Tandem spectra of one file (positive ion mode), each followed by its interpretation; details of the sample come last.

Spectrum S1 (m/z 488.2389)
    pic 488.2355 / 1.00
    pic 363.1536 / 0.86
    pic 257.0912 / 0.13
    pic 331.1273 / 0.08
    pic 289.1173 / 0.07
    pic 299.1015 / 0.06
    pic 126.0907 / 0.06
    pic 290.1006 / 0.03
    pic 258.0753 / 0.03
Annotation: By mass alone: 126.0907 C7H12NO+. Tentative formulas, best first: C25H34N3O7+ (95% of fragment height). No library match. RT = 7.4 min

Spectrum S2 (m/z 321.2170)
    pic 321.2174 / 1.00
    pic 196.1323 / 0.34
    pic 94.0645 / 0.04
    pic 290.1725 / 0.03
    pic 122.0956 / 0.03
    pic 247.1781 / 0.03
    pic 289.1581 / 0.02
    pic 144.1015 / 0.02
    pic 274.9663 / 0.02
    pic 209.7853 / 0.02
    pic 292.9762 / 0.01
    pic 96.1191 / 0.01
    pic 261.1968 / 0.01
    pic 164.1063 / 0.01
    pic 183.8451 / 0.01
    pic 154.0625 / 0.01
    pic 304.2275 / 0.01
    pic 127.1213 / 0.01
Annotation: Ion formula probably C18H29N2O3+. Confidence 0.80. RT = 7.5 min.
Peaks: 321.2174 C18H29N2O3+ (precursor) | 196.1323 C11H18NO2+ loss of C7H11NO | 144.1015 C7H14NO2+ loss of C11H15NO | 122.0956 C8H12N+ loss of C10H17NO3 | 94.0645 C6H8N+

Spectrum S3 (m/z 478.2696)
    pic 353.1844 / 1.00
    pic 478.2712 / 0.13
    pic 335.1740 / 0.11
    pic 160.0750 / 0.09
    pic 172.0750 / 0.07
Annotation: Likely formula C28H35N3O4 ([M+H]+, ion C28H36N3O4+). Confidence 0.82. RT = 7.5 min.
Peaks: 478.2712 C28H36N3O4+ (precursor) | 353.1844 C21H25N2O3+ loss of C7H11NO | 335.1740 C21H23N2O2+ loss of C7H13NO2 | 172.0750 C11H10NO+ | 160.0750 C10H10NO+

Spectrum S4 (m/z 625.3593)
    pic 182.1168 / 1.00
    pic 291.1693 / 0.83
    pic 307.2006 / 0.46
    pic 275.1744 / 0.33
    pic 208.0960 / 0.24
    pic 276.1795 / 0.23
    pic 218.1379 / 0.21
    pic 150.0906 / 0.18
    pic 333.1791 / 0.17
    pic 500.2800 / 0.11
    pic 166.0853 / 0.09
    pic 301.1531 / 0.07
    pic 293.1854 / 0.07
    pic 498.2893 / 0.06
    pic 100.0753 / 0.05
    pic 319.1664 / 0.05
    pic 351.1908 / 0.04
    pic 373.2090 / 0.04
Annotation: Ion formula probably C34H49N4O7+. Confidence 0.69. RT = 7.5 min.
Peaks: 373.2090 C21H29N2O4+ | 351.1908 C18H27N2O5+ | 333.1791 C18H25N2O4+ | 307.2006 C17H27N2O3+ | 301.1531 C17H21N2O3+ | 293.1854 C16H25N2O3+ | 291.1693 C16H23N2O3+ | 276.1795 C13H26NO5+ | 275.1744 C16H23N2O2+ | 218.1379 C10H20NO4+ | 208.0960 C11H14NO3+ | 182.1168 C10H16NO2+ | 166.0853 C9H12NO2+ | 150.0906 C9H12NO+ | 100.0753 C5H10NO+

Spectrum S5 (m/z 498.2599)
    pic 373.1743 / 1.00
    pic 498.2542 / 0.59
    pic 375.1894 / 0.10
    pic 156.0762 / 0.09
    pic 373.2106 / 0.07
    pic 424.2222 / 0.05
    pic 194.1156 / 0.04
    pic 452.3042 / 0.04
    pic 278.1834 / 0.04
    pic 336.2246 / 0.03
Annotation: By mass alone: 156.0762 C6H10N3O2+. Tentative formulas, best first: C27H36N3O6+ (82% of fragment height). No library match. RT = 7.6 min

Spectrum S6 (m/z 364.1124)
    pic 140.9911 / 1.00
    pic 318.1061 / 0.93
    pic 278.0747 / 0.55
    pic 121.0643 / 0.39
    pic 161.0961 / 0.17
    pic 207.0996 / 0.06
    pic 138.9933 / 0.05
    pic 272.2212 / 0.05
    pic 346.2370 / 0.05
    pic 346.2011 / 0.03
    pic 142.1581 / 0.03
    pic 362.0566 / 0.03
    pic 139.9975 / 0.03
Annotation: Ion formula probably C19H21ClNO4+. What was isolated is the M+2 isotope of that ion. RT = 7.6 min

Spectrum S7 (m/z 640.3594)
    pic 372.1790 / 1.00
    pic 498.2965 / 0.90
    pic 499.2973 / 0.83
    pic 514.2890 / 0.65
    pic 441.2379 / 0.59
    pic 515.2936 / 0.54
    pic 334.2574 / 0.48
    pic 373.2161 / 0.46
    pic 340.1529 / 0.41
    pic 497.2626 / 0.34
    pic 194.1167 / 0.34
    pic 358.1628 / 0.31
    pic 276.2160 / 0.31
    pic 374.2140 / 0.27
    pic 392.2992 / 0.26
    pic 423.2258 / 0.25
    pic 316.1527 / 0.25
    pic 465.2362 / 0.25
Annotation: No formula scored well. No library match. RT = 7.7 min

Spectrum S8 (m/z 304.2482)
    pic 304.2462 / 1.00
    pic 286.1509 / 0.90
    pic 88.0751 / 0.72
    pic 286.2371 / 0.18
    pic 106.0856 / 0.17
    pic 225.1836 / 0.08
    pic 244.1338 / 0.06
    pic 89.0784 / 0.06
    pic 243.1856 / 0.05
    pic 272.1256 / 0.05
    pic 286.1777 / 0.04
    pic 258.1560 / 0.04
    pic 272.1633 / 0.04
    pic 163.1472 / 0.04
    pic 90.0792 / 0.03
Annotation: Likely formula C16H33NO4 ([M+H]+, ion C16H34NO4+). Class: Fatty Acyls. Confidence 0.83. RT = 7.7 min.
Peaks: 304.2462 C16H34NO4+ (precursor) | 286.2371 C16H32NO3+ loss of H2O | 225.1836 C14H25O2+ loss of C2H9NO2 | 106.0856 C4H12NO2+ loss of C12H22O2 | 88.0751 C4H10NO+

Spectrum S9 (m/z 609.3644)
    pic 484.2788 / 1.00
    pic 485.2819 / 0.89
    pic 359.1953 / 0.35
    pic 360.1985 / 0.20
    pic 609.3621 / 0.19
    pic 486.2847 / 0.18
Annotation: Ion formula probably C34H49N4O6+. Class: Tetrapyrroles and derivatives. Confidence 0.66. RT = 7.7 min.
Peaks: 609.3621 C34H49N4O6+ (precursor) | 484.2788 C27H38N3O5+ loss of C7H11NO | 360.1985 C15H28N4O6+• | 359.1953 C20H27N2O4+

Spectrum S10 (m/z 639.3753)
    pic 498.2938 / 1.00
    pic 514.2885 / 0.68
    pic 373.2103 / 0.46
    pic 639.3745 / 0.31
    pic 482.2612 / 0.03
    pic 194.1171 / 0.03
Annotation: Likely formula C35H50N4O7 ([M+H]+, ion C35H51N4O7+). This scan alone may not settle the call. Confidence 0.73. RT = 7.7 min.
Peaks: 639.3745 C35H51N4O7+ (precursor) | 514.2885 C28H40N3O6+ loss of C7H11NO | 498.2938 C28H40N3O5+ loss of C7H11NO2 | 373.2103 C21H29N2O4+

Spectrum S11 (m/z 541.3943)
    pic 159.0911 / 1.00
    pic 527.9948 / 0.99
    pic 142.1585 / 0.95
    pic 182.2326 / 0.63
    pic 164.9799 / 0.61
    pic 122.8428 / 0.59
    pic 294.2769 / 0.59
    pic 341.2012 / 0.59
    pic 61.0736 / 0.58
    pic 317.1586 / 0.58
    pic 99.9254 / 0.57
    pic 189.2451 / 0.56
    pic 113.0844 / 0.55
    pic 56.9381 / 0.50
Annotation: Ion formula probably C27H57O10+. This scan alone may not settle the call. RT = 7.7 min

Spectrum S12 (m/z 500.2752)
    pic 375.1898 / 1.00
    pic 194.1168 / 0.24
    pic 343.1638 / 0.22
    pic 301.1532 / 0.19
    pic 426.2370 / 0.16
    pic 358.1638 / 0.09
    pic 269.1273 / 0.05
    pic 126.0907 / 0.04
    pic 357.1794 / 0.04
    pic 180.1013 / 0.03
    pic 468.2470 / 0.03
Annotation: Tentative formulas, best first: C27H38N3O6+ (100% of fragment height). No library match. RT = 7.8 min

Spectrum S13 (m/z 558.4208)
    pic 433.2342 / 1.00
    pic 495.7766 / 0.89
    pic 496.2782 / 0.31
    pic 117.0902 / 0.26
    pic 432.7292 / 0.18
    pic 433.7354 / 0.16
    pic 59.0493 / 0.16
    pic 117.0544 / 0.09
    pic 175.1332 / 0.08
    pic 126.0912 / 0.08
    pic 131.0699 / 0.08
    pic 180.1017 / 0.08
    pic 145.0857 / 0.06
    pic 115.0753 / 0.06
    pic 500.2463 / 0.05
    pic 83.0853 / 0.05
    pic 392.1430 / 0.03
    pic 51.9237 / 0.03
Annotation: Composition C27H60NO10+; not identified further. This scan alone may not settle the call. Much of the strong signal is not assigned to this ion. RT = 7.8 min

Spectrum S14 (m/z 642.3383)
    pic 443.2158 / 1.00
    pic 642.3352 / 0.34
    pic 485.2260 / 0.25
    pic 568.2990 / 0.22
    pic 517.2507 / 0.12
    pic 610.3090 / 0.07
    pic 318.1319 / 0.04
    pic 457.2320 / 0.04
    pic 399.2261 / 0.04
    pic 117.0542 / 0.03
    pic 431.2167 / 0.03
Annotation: Tentative formulas, best first: C34H48N3O9+ (95% of fragment height). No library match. RT = 7.8 min

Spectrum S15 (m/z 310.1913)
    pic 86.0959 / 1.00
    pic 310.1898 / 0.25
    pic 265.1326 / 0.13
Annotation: [M+H]+ of C19H23N3O; best candidate, uncertain: Benzydamine, CN(C)CCCOc1nn(Cc2ccccc2)c2ccccc12. Class: Benzopyrazoles. Confidence 0.67. RT = 7.8 min.
Chance of each structure for C19H23N3O [M+H]+: 0.67 Benzydamine, CN(C)CCCOc1nn(Cc2ccccc2)c2ccccc12 | 0.33 something else
Peaks: 310.1898 C19H24N3O+ (precursor) | 265.1326 C17H17N2O+ loss of C2H7N | 86.0959 C5H12N+

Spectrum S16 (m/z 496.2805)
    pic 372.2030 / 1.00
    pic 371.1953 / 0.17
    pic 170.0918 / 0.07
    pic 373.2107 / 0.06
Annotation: By mass alone: 170.0918 C7H12N3O2+. Tentative formulas, best first: C28H38N3O5+ (95% of fragment height). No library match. RT = 8.0 min

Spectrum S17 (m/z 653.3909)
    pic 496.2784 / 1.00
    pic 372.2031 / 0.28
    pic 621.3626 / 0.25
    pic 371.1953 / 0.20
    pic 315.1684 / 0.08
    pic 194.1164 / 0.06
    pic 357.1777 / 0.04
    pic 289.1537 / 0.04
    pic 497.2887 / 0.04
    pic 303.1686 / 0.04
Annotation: Likely formula C36H52N4O7 ([M+H]+, ion C36H53N4O7+). Confidence 0.72. RT = 8.1 min.
Peaks: 621.3626 C35H49N4O6+ loss of CH4O | 497.2887 C30H41O6+ loss of C6H12N4O | 496.2784 C28H38N3O5+ loss of C8H15NO2 | 372.2031 C21H28N2O4+• | 371.1953 C21H27N2O4+ | 315.1684 C18H23N2O3+ | 289.1537 C16H21N2O3+ | 194.1164 C11H16NO2+

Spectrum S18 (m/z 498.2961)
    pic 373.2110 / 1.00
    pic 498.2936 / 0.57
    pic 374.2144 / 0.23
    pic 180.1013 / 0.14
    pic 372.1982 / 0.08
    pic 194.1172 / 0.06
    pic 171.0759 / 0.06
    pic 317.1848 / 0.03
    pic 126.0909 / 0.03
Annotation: Ion formula probably C28H40N3O5+. Confidence 0.57. RT = 8.1 min.
Peaks: 498.2936 C28H40N3O5+ (precursor) | 373.2110 C21H29N2O4+ loss of C7H11NO | 194.1172 C11H16NO2+ | 180.1013 C10H14NO2+ | 171.0759 C7H11N2O3+

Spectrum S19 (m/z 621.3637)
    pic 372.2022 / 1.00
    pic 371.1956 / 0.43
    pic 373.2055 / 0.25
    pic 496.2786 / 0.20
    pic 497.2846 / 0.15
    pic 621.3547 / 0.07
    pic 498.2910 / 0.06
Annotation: Likely formula C35H48N4O6 ([M+H]+, ion C35H49N4O6+). Class: Tetrapyrroles and derivatives. Confidence 0.83. RT = 8.1 min.
Chance of each structure for C35H48N4O6 [M+H]+: 0.18 CCC1=C(C)C(Cc2[nH]c(C=C3N=C(CC4NC(=O)C(C)C4CC)C(C)=C3CCC(=O)OC)c(CCC(=O)OC)c2C)NC1=O (in silico) | 0.82 something else
Peaks: 621.3547 C35H49N4O6+ (precursor) | 497.2846 C28H39N3O5+• | 496.2786 C28H38N3O5+ loss of C7H11NO | 372.2022 C21H28N2O4+• | 371.1956 C21H27N2O4+

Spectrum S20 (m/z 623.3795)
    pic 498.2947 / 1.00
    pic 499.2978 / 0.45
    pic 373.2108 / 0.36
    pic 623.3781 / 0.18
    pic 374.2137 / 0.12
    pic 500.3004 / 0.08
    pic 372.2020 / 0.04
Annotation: Ion formula probably C35H51N4O6+. Confidence 0.57. RT = 8.1 min.
Peaks: 623.3781 C35H51N4O6+ (precursor) | 498.2947 C28H40N3O5+ loss of C7H11NO | 373.2108 C21H29N2O4+

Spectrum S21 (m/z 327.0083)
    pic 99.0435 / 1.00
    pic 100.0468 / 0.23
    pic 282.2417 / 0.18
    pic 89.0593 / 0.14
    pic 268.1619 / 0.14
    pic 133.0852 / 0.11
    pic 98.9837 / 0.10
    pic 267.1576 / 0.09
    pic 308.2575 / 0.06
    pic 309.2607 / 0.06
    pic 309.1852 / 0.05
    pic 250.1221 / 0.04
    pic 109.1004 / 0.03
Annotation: Ion formula probably C9H19Cl3O4P+. This scan alone may not settle the call. RT = 8.2 min

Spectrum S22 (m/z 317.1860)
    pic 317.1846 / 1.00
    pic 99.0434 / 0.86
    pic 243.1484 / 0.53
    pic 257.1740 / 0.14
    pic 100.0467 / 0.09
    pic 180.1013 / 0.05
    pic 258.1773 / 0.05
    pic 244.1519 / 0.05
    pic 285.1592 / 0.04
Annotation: Tentatively CCC1=C(C)C(=O)NC1=Cc1[nH]c(C)c(CCC(=O)OC)c1C or a related isomer (C18H24N2O3, [M+H]+). Confidence 0.50. RT = 8.2 min.
Chance of each structure for C18H24N2O3 [M+H]+: 0.10 CCC1=C(C)C(=O)NC1=Cc1[nH]c(C)c(CCC(=O)OC)c1C | 0.90 something else
Peaks: 317.1846 C18H25N2O3+ (precursor) | 285.1592 C17H21N2O2+ loss of CH4O | 243.1484 C15H19N2O+ loss of C3H6O2 | 180.1013 C10H14NO2+ loss of C8H11NO | 99.0434 C5H7O2+

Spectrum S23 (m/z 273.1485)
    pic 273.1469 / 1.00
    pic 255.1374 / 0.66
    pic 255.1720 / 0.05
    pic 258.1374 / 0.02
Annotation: Likely formula C17H20O3 ([M+H]+, ion C17H21O3+). This scan alone may not settle the call. Confidence 0.72. RT = 8.2 min.
Peaks: 273.1469 C17H21O3+ (precursor) | 255.1374 C17H19O2+ loss of H2O

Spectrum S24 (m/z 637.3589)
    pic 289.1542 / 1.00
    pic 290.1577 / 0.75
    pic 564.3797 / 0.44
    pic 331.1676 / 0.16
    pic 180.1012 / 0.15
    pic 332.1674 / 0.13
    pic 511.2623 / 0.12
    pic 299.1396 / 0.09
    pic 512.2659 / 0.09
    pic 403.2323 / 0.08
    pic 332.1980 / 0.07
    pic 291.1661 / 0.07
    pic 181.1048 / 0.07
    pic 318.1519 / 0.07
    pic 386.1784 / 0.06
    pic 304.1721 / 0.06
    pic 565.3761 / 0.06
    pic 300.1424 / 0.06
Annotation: Ion formula probably C35H49N4O7+. Confidence 0.72. RT = 8.2 min.
Peaks: 403.2323 C21H31N4O4+ | 332.1674 C13H24N4O6+• | 331.1676 C23H23O2+ | 300.1424 C14H22NO6+ | 290.1577 C13H24NO6+ | 289.1542 C16H21N2O3+ | 180.1012 C10H14NO2+

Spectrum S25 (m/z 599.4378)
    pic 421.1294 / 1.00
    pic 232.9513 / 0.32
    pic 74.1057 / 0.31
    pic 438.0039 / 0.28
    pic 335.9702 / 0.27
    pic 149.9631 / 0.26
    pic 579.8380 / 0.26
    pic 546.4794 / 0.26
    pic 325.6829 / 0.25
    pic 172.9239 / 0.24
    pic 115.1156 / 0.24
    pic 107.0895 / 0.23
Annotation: Composition C30H63O11+; not identified further. This scan alone may not settle the call. RT = 8.3 min

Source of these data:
Source given for the study: environmental samples
Mass spectrometer: LTQ Orbitrap Elite
Sample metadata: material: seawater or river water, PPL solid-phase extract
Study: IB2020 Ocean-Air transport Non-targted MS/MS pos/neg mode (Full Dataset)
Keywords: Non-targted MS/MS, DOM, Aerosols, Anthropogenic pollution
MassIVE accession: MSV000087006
